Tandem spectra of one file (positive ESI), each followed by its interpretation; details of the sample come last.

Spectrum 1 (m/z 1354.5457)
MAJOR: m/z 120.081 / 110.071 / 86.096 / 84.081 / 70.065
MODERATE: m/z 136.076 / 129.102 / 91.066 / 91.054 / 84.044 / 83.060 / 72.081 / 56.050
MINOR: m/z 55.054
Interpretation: By mass alone: 136.076 C8H10NO+, 129.102 C6H13N2O+, 120.081 C8H10N+, 110.071 C5H8N3+, 91.054 C7H7+, 86.096 C5H12N+, 84.081 C5H10N+, 84.044 C4H6NO+, 83.060 C4H7N2+, 72.081 C4H10N+, 70.065 C4H8N+, 56.050 C3H6N+, 55.054 C4H7+. Elutes at 4.7 min.

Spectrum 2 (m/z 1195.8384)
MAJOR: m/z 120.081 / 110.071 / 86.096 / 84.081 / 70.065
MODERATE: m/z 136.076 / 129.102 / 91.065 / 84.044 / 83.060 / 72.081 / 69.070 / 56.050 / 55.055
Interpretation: By mass alone: 136.076 C8H10NO+, 129.102 C6H13N2O+, 120.081 C8H10N+, 110.071 C5H8N3+, 86.096 C5H12N+, 84.081 C5H10N+, 84.044 C4H6NO+, 83.060 C4H7N2+, 72.081 C4H10N+, 70.065 C4H8N+, 69.070 C5H9+, 56.050 C3H6N+, 55.055 C4H7+. Elutes at 4.7 min.

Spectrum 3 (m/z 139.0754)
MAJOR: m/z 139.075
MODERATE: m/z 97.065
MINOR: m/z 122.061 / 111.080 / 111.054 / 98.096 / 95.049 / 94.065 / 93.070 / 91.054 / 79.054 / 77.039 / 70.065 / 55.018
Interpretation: Losses from the precursor: CO to 111.080, C2H2O to 97.065, CH2O2 to 93.070, C2H4O2 to 79.054. By mass alone: 111.080 C7H11O+, 97.065 C6H9O+, 95.049 C6H7O+, 94.065 C6H8N+, 93.070 C7H9+, 91.054 C7H7+, 79.054 C6H7+, 77.039 C6H5+, 70.065 C4H8N+, 55.018 C3H3O+. Elutes at 3.8 min.

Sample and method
Organism or sample type: Mus musculus
Mass spectrometer: Q Exactive
Genotype: Baat knockout
Material: blood serum
Extract: 70% methanol
Data set: BAAT knockout mouse metabolome
